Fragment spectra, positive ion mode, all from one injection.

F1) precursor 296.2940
57.0703, 29 [C4H9+]; 60.0448, 19 [C2H6NO+]; 69.0701, 42 [C5H9+]; 83.0855, 32 [C6H11+]; 97.1012, 23 [C7H13+]; 111.1167, 26 [C8H15+]; 195.1376, 78; 254.2833, 52 [C17H36N+ (C2H2O lost)]; 255.1588, 21; 296.2939, 100 [C19H38NO+ precursor]
Best ion formula, uncertain: C19H38NO+. Estimated probability 0.51. Observed at 628 s.

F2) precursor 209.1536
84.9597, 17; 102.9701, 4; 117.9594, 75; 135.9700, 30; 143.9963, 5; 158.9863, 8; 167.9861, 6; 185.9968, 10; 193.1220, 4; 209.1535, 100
Best ion formula, uncertain: C13H21O2+. This spectrum alone may not be enough to confirm it. Much of the strong signal is not assigned to this ion. Observed at 628 s.

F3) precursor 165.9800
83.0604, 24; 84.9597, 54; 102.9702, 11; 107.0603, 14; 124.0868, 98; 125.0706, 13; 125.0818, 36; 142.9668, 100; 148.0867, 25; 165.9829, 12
No confident match or formula. Observed at 629 s.

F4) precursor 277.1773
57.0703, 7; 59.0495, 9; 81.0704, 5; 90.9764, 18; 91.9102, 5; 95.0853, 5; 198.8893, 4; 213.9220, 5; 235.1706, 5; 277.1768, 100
Best ion formula, uncertain: C15H26NaO3+. Observed at 631 s.

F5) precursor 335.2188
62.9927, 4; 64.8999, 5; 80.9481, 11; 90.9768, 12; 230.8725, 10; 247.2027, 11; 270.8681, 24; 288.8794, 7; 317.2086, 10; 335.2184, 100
Best ion formula, uncertain: C18H32NaO4+. This scan alone may not settle the call. Observed at 632 s.

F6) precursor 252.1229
81.0699, 5 [C6H9+]; 95.0856, 6 [C7H11+]; 98.9842, 5; 109.1010, 4 [C8H13+]; 123.1170, 6 [C9H15+]; 195.1012, 5 [C11H15O3+ (C2H3NO lost)]; 196.0603, 79 [C9H10NO4+ (C4H8 lost)]; 224.0918, 70 [C11H14NO4+ (C2H4 lost)]; 225.0948, 5; 252.1226, 100 [C13H18NO4+ precursor]
[M+H]+ of C13H17NO4; a weak lead is CCOC(=O)c1cc(C(=O)OCC)c(C)nc1C or something close to it. Estimated probability 0.52. Observed at 632 s.
Candidates for C13H17NO4 [M+H]+, with the chance of each: CCOC(=O)c1cc(C(=O)OCC)c(C)nc1C 0.41; diethyl 2-ethylpyridine-3,5-dicarboxylate, CCOC(=O)c1cnc(CC)c(C(=O)OCC)c1 0.08; not listed 0.51

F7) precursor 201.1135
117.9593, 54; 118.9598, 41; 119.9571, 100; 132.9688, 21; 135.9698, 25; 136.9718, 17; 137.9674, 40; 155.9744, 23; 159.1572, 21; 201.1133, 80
Likely inorganic or metal-containing ion. Estimated probability 0.80. Observed at 633 s.

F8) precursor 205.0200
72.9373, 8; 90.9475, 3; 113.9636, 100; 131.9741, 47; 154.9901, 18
Likely inorganic or metal-containing ion. Estimated probability 0.80. Observed at 633 s.

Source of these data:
Acquired on: Q Exactive
Run type: blank
Method: C18 RP-UHPLC positive, Q Exactive
Dataset: cheese cultures - Jan 2018
